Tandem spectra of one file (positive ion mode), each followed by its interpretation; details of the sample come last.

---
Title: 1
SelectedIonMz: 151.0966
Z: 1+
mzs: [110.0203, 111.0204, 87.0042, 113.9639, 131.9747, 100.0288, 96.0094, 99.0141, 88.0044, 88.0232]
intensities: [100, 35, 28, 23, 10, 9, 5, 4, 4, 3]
Tentative composition C6H15O4+. Some main peaks are unassigned, so the spectrum may be mixed. RT 5.9 min.

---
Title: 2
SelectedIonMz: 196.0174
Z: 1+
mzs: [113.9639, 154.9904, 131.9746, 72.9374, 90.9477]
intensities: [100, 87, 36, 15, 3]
Reads as inorganic or metal-containing ion. Estimated probability 0.80. RT 6.0 min.

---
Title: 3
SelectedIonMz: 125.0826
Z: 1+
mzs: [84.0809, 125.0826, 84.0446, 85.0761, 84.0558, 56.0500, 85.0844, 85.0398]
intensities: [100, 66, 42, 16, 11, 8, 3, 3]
By mass alone: 84.0809 C5H10N+, 84.0558 C3H6N3+, 84.0446 C4H6NO+, 56.0500 C3H6N+. Commonly read as 84.0809 (lysine or pipecolate immonium), 84.0446 (glutamate or glutamine fragment), though other structures fit. RT 6.1 min.

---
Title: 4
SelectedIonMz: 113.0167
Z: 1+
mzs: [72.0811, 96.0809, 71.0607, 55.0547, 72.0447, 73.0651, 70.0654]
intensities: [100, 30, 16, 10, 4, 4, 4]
Unknown. RT 6.1 min.

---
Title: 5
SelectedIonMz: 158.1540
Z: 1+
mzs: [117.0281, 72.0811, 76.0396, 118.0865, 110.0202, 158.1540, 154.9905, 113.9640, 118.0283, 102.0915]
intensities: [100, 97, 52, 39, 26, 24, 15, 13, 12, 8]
Ion C9H20NO+, likely [M+H]+ of C9H19NO; structure open. Some main peaks are unassigned, so the spectrum may be mixed. RT 6.2 min.

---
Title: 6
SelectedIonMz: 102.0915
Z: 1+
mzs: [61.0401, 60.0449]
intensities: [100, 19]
The ion is C5H12NO+. Some main peaks are unassigned, so the spectrum may be mixed. RT 6.2 min.

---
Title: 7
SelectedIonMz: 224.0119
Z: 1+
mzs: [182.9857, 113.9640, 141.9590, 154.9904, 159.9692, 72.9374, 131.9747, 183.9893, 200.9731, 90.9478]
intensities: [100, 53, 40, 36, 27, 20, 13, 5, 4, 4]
Reads as inorganic or metal-containing ion. Estimated probability 0.80. RT 6.2 min.

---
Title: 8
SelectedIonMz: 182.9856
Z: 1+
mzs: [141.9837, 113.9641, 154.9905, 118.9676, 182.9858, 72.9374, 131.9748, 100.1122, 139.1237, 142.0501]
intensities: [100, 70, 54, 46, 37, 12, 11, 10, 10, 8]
Reads as inorganic or metal-containing ion. Estimated probability 0.80. RT 6.2 min.

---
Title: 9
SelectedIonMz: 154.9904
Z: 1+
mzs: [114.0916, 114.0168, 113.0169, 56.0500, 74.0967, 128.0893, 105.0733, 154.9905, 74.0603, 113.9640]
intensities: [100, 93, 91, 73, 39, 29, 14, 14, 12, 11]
Not annotated. RT 6.2 min.

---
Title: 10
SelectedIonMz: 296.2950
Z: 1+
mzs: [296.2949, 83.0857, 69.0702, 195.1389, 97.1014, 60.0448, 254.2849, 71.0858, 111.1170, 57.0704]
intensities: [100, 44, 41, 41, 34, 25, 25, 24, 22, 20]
Tentative composition C19H38NO+. Estimated probability 0.51. RT 6.2 min.
Annotated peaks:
- 296.2949 C19H38NO+ precursor
- 254.2849 C17H36N+ (loss of C2H2O)
- 111.1170 C8H15+
- 97.1014 C7H13+
- 83.0857 C6H11+
- 71.0858 C5H11+
- 69.0702 C5H9+
- 60.0448 C2H6NO+
- 57.0704 C4H9+

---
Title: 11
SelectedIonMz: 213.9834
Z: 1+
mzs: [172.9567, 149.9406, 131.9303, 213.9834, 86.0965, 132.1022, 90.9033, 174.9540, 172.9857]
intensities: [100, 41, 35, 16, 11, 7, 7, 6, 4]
Reads as inorganic or metal-containing ion. Estimated probability 0.80. RT 6.2 min.

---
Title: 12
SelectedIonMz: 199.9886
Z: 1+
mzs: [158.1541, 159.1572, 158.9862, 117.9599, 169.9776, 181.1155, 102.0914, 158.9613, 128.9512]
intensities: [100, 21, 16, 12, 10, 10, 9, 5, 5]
Reads as inorganic or metal-containing ion. Estimated probability 0.80. RT 6.2 min.

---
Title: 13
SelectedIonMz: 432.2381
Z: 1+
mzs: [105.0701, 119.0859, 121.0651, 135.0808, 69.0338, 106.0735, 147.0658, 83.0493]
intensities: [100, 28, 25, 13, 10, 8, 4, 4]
Tentative composition C24H34NO6+. Estimated probability 0.85. RT 6.2 min.
Annotated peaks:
- 147.0658 C6H11O4+
- 135.0808 C9H11O+
- 121.0651 C8H9O+
- 119.0859 C9H11+
- 105.0701 C8H9+
- 69.0338 C4H5O+

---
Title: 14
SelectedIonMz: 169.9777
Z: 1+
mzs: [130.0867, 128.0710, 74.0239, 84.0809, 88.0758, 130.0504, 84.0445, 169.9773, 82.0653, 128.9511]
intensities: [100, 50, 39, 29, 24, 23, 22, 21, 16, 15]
Unknown. RT 6.2 min.

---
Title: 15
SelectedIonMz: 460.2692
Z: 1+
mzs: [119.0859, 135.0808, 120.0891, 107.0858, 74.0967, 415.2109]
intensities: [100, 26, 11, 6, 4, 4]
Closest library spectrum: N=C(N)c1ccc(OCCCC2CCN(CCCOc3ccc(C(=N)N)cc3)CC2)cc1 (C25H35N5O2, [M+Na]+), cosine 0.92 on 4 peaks; too weak to name it. By mass alone: 135.0808 C9H11O+, 119.0859 C9H11+, 107.0858 C8H11+. RT 6.3 min.

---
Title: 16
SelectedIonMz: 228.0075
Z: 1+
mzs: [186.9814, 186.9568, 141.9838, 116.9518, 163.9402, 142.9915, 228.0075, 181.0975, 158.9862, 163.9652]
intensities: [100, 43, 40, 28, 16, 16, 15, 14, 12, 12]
Reads as inorganic or metal-containing ion. Estimated probability 0.80. RT 6.3 min.

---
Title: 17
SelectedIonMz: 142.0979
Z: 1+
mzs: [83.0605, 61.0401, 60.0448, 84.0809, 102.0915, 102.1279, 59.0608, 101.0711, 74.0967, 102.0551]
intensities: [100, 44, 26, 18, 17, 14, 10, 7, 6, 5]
Tentative composition C6H12N3O+. Estimated probability 0.76. RT 6.3 min.
Annotated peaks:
- 102.0915 C5H12NO+ (loss of CN2)
- 101.0711 C4H9N2O+ (loss of C2H3N)
- 84.0809 C5H10N+ (loss of CH2N2O)
- 83.0605 C4H7N2+ (loss of C2H5NO)
- 74.0967 C4H12N+ (loss of C2N2O)
- 60.0448 C2H6NO+ (loss of C4H6N2)
- 59.0608 C2H7N2+ (loss of C4H5NO)

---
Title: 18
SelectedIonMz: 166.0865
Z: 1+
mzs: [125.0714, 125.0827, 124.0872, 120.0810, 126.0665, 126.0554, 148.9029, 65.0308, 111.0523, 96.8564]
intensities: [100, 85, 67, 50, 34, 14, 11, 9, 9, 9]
Ion C9H12NO2+, likely [M+H]+ of C9H11NO2; structure open. RT 6.3 min.

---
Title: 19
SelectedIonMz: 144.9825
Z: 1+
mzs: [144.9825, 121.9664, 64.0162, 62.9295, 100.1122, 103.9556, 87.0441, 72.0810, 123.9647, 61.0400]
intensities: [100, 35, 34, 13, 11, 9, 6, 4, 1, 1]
No annotation. RT 6.4 min.

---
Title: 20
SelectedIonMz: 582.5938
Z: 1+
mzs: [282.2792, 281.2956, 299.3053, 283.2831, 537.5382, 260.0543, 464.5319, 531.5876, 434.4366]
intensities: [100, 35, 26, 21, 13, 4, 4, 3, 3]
Tentatively N-[2-(hexadecanoylamino)ethyl]octadecanamide, CCCCCCCCCCCCCCCCCC(=O)NCCNC(=O)CCCCCCCCCCCCCCC or a related isomer (C36H72N2O2, [M+NH4]+). Estimated probability 0.63. RT 6.6 min.
Annotated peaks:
- 537.5382 C34H69N2O2+ (loss of C2H7N)
- 299.3053 C18H39N2O+
- 282.2792 C18H36NO+
- 281.2956 C18H37N2+
Ranked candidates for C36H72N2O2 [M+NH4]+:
- N-[2-(hexadecanoylamino)ethyl]octadecanamide, CCCCCCCCCCCCCCCCCC(=O)NCCNC(=O)CCCCCCCCCCCCCCC 0.63
- none of these 0.37

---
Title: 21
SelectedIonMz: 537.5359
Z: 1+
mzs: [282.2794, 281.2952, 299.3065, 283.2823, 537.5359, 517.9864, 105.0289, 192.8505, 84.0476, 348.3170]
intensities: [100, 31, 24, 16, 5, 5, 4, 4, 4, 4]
Tentative composition C34H69N2O2+. The call may need more than this one scan. Estimated probability 0.75. RT 6.6 min.
Annotated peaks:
- 537.5359 C34H69N2O2+ precursor
- 299.3065 C18H39N2O+
- 282.2794 C18H36NO+
- 281.2952 C18H37N2+
Ranked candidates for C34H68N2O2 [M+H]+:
- N-[2-(hexadecanoylamino)ethyl]hexadecanamide, CCCCCCCCCCCCCCCC(=O)NCCNC(=O)CCCCCCCCCCCCCCC 0.48
- none of these 0.52

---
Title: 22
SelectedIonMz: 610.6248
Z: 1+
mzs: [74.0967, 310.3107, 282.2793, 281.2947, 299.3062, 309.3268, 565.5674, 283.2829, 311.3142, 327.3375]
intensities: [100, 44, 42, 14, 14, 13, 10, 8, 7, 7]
Formula candidates: C38H80N3O2+, score 0.46. By mass alone: 74.0967 C4H12N+. RT 6.7 min.

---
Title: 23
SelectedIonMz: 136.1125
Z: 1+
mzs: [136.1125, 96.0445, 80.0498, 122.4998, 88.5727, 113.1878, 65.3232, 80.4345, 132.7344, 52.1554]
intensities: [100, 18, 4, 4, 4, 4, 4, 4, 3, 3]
Tentative composition C9H14N+. A better scan would help confirm this. RT 6.7 min.

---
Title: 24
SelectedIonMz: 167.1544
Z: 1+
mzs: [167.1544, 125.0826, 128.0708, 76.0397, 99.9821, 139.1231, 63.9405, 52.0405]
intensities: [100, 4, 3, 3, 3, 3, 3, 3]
Tentative composition C10H19N2+. RT 6.7 min.

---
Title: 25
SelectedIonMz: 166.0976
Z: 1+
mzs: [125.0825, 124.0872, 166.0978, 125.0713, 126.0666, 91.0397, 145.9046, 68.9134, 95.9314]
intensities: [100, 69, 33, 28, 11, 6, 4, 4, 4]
Ion C8H12N3O+, likely [M+H]+ of C8H11N3O; structure open. A better scan would help confirm this. Estimated probability 0.84. RT 6.8 min.
Annotated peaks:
- 166.0978 C8H12N3O+ precursor
- 126.0666 C5H8N3O+ (loss of C3H4)
- 125.0713 C6H9N2O+ (loss of C2H3N)
- 124.0872 C6H10N3+ (loss of C2H2O)
Ranked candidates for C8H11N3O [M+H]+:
- N-(2,5-dimethylpyrimidin-4-yl)acetamide, CC(=O)Nc1nc(C)ncc1C (in silico) 0.08
- CC(=O)Nc1cnc(C)nc1C (in silico) 0.04
- CC(=O)Nc1nc(C)cnc1C (in silico) 0.03
- none of these 0.85

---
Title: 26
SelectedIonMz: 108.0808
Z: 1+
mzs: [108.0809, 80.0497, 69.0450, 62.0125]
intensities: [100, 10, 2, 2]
Ion C7H10N+, likely [M+H]+ of C7H9N; structure open. Estimated probability 0.86. RT 6.8 min.
Annotated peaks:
- 108.0809 C7H10N+ precursor
- 80.0497 C5H6N+ (loss of C2H4)
Ranked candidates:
- 3-ethylpyridine, CCc1cccnc1 as [M+H]+ 0.28
- 1-ethylpyridin-1-ium, CC[n+]1ccccc1 as [M]+ 0.07
- none of these 0.65

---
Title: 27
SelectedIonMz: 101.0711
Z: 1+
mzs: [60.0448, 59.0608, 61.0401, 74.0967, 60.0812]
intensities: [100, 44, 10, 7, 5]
Tentative composition C4H9N2O+. Estimated probability 0.88. RT 6.8 min.
Annotated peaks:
- 60.0448 C2H6NO+ (loss of C2H3N)
- 59.0608 C2H7N2+ (loss of C2H2O)

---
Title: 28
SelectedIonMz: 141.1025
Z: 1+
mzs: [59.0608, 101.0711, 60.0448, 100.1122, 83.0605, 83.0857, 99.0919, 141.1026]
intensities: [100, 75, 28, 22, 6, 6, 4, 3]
Ion C7H13N2O+, likely [M+H]+ of C7H12N2O; structure open. Estimated probability 0.76. RT 6.8 min.
Annotated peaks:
- 141.1026 C7H13N2O+ precursor
- 101.0711 C4H9N2O+ (loss of C3H4)
- 83.0857 C6H11+ (loss of CH2N2O)
- 83.0605 C4H7N2+ (loss of C3H6O)
- 60.0448 C2H6NO+ (loss of C5H7N)
- 59.0608 C2H7N2+ (loss of C5H6O)

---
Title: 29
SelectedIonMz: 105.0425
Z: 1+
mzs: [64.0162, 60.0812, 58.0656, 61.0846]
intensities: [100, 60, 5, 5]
Tentative composition C4H6N2Na+. A better scan would help confirm this. Estimated probability 0.79. RT 6.8 min.
Annotated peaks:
- 64.0162 C2H3NNa+ (loss of C2H3N)

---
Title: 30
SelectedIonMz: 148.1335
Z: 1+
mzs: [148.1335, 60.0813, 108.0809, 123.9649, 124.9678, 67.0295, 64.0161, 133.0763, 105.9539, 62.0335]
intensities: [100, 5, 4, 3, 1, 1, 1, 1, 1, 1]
By mass alone: 60.0813 C3H10N+. RT 6.9 min.

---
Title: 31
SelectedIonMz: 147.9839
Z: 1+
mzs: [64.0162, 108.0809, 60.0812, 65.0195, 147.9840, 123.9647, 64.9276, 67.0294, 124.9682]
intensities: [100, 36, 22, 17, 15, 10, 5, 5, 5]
No confident match or formula. RT 6.9 min.

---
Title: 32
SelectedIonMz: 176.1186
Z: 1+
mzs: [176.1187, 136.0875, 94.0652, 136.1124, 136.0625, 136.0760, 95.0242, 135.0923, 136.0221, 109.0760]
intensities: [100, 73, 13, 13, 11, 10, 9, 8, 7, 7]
Formula candidates: C10H14N3+, score 0.53. If right, neutral C10H13N3, [M+H]+. Under C10H14N3+: fragments: 136.1124 C9H14N+, 136.0875 C7H10N3+, 135.0923 C8H11N2+, 109.0760 C6H9N2+, 94.0652 C6H8N+. RT 6.9 min.

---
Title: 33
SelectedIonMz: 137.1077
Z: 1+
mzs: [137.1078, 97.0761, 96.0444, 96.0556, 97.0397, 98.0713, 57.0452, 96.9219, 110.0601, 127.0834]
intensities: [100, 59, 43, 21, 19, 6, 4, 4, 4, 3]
By mass alone: 97.0761 C5H9N2+, 57.0452 C2H5N2+. RT 6.9 min.

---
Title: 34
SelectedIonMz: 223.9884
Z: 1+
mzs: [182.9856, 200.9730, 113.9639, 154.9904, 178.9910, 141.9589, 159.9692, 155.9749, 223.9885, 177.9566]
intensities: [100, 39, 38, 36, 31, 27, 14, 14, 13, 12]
Reads as inorganic or metal-containing ion. Estimated probability 0.80. RT 7.0 min.

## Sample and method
Species: Staphylococcus aureus
MS platform: Q Exactive
Preparation in this study: Culture supernatant sampled every 30 min; reverse-phase C18 LC-MS/MS on a Q Exactive, electrospray positive mode.
Sample metadata: medium: cation-adjusted Mueller-Hinton broth; material: culture supernatant; strain: USA300; method: C18 reverse phase, positive ESI, Q Exactive; time: 210 min
Project: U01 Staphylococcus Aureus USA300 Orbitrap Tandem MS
